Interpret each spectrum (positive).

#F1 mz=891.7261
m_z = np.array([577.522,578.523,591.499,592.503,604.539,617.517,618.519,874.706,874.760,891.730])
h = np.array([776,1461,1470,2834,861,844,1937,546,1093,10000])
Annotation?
Best ion formula, uncertain: C57H96NO6+. The selected precursor is its M+1 isotope peak. Estimated probability 0.69. Observed at 575 s.

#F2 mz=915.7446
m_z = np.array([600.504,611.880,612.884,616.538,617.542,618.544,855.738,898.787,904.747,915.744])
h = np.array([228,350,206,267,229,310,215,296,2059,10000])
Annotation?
Best ion formula, uncertain: C58H100NaO6+. This ion alone may not settle the call. Observed at 620 s.

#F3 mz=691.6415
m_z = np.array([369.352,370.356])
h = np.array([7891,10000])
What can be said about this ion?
Candidate ion formulas, none certain: C48H83O2+ (92% of fragment height). If right, neutral C48H82O2, [M+H]+. Observed at 634 s.

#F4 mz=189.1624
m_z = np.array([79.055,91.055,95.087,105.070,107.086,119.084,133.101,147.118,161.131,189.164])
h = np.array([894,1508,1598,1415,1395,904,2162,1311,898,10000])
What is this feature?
Possibly a dimer of the ion at 95.087. Mass differences fit C2H4 to 161.131. By mass alone: 133.101 C10H13+, 105.070 C8H9+, 79.055 C6H7+. Observed at 642 s.

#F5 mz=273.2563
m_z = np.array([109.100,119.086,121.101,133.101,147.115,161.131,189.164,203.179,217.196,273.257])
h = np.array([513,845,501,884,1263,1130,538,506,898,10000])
assignment = ["C8H13+","C9H11+","C9H13+","C10H13+","","C12H17+","C14H21+ (C6H12 lost)","C15H23+ (C5H10 lost)","C16H25+ (C4H8 lost)","C20H33+ precursor"]
What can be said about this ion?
Ion formula C20H33+; adduct and structure open. Estimated probability 1.00. Observed at 642 s.

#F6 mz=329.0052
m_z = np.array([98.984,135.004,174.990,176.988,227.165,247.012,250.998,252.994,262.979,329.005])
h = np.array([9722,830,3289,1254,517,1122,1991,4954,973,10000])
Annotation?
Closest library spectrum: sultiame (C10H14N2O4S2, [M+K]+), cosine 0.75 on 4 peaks; too weak to name it. Observed at 711 s.

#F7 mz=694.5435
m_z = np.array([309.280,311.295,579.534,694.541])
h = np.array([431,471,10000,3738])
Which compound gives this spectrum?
Ion formula C37H77NO8P+; adduct and structure open. Observed at 733 s.

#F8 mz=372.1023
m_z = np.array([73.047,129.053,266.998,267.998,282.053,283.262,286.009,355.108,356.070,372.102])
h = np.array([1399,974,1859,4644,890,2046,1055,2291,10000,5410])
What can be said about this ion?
Candidate ion formulas, none certain: C18H18N3O4S+ (50% of fragment height). Observed at 750 s.

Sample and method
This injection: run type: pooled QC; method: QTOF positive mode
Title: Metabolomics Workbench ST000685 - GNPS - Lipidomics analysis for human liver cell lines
